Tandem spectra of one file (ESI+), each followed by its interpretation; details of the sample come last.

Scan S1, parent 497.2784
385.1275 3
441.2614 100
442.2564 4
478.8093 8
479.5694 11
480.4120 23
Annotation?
Composition C28H43NaO4P+; not identified further. Another ion of the same compound would help confirm this. Much of the strong signal is not assigned to this ion. Retention 5079 s.

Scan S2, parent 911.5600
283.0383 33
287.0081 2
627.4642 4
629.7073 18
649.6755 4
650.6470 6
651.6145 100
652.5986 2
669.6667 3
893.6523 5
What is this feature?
Tentative composition C47H85NaO13P+. This scan alone may not settle the call. Retention 5086 s.

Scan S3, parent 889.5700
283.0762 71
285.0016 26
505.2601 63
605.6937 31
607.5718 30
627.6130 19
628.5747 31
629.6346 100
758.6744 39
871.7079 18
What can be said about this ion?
Tentative composition C47H84O13P+. What was isolated is the M+2 isotope of that ion. Retention 5111 s.

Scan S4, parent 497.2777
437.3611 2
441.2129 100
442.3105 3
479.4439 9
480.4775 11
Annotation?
Composition C28H43NaO4P+; not identified further. Another ion of the same compound would help confirm this. Retention 5186 s.

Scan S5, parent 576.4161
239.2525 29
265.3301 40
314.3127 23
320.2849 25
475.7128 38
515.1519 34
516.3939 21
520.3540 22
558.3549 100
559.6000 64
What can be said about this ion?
Neutral losses: C4H8 to 520.3540, C2H4O2 to 516.3939. No confident formula. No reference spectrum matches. Retention 5201 s.

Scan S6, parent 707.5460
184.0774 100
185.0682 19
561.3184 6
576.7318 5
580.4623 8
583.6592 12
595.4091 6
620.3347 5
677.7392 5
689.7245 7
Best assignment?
Tentative composition C41H76N2O5P+. Retention 5287 s.

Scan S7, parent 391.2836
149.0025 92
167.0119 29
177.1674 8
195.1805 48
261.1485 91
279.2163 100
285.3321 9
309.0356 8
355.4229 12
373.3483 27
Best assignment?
Tentative composition C24H39O4+. Much of the strong signal is not assigned to this ion. Retention 5357 s.

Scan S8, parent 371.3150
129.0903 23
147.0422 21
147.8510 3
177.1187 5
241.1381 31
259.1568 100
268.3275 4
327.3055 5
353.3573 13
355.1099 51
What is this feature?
Tentative composition C22H43O4+. Much of the strong signal is not assigned to this ion. Retention 5358 s.

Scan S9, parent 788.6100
184.0435 100
185.1230 5
603.6284 59
647.6291 11
729.6118 13 C43H86O6P+ (loss of CHNO2)
730.6653 5
745.6750 9
746.6517 7
770.7812 7
771.6406 6
Annotation?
Tentatively the lipid PC 36:1 (C44H86NO8P, [M+H]+). This scan alone may not settle the call. Retention 5376 s.

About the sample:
Organism or sample type: Homo sapiens
Instrument: LTQ Orbitrap Velos
Preparation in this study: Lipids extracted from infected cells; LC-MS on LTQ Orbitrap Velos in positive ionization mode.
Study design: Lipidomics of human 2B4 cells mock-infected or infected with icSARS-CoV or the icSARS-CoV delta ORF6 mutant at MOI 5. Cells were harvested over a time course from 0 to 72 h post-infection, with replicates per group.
Dose: MOI 5
Method: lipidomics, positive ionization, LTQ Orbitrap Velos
Material: cells
Strain: 2B4
Treatment: icSARS-CoV infection
Time: 48 h post-infection
Data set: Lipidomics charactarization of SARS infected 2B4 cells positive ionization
